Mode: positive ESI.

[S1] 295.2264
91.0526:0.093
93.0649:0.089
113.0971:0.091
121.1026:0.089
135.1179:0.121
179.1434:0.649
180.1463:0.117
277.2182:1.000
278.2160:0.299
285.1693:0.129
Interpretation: Composition C18H31O3+; not identified further. A better scan would help confirm this. tR 5.9 min.

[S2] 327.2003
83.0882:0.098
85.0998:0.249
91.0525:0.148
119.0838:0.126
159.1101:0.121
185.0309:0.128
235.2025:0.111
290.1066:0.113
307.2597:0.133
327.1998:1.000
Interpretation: Unknown. tR 5.6 min.

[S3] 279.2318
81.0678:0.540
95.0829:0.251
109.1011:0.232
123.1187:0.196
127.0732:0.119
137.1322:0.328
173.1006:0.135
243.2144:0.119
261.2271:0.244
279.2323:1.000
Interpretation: Composition C18H31O2+; not identified further. tR 5.7 min.

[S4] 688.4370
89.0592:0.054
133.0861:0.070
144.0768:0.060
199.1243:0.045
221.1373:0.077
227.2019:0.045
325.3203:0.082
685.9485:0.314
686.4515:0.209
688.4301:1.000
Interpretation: Low-mass fragments fit 133.0861 C6H13O3+, 89.0592 C4H9O2+. Commonly read as 133.0861 (polyethylene glycol unit), 89.0592 (polyethylene glycol unit), though other structures fit. tR 6.0 min.

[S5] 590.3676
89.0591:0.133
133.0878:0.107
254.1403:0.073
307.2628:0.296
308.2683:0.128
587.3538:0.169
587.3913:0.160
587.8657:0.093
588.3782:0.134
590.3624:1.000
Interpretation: Low-mass fragments fit 89.0591 C4H9O2+. Commonly read as 89.0591 (polyethylene glycol unit), though other structures fit. tR 5.9 min.

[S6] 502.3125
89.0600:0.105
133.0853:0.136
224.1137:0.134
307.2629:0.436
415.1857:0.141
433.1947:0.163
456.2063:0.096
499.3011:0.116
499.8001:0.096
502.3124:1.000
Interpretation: Tentative composition C27H45NNaO6+. A better scan would help confirm this. tR 5.9 min.

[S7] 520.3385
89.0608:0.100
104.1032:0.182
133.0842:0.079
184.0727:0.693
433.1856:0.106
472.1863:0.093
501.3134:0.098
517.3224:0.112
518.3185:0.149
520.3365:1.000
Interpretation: Tentative composition C26H51NO7P+. tR 5.8 min.

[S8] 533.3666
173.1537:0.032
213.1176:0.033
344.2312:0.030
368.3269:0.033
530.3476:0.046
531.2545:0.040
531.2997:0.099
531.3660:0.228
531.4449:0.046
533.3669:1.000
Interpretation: Tentative composition C26H54NaO9+. Another ion of the same compound would help confirm this. tR 5.7 min.

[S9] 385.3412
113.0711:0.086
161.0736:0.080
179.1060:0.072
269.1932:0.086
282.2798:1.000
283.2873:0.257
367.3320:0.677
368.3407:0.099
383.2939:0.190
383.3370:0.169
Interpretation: Composition C22H45N2O3+; not identified further. A better scan would help confirm this. tR 5.8 min.

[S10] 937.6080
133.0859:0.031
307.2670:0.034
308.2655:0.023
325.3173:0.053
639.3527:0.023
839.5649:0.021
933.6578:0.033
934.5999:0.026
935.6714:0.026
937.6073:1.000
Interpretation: Low-mass fragments fit 133.0859 C6H13O3+. Commonly read as 133.0859 (polyethylene glycol unit), though other structures fit. tR 5.9 min.

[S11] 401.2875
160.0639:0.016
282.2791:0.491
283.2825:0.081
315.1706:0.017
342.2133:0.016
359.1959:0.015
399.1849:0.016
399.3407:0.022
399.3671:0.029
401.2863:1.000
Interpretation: Composition C20H42NaO6+; not identified further. Another ion of the same compound would help confirm this. tR 5.7 min.

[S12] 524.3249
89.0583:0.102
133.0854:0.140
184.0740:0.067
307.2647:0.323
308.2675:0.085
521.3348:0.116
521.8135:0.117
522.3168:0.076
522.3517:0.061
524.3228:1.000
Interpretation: Low-mass fragments fit 133.0854 C6H13O3+. Commonly read as 133.0854 (polyethylene glycol unit), though other structures fit. tR 5.9 min.

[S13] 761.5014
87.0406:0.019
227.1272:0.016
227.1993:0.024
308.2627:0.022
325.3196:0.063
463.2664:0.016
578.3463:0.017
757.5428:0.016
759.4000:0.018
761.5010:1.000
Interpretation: Tentative composition C38H74NaO13+. This spectrum alone may not be enough to confirm it. tR 5.9 min.

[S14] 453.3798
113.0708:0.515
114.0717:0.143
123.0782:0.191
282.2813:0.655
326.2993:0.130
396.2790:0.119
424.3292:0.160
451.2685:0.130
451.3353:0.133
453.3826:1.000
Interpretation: Low-mass fragments fit 113.0708 C5H9N2O+. tR 5.8 min.

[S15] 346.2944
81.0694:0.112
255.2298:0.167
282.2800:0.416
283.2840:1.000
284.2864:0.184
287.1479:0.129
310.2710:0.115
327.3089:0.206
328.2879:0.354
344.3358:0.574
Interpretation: Composition C19H40NO4+; not identified further. A better scan would help confirm this. tR 5.8 min.
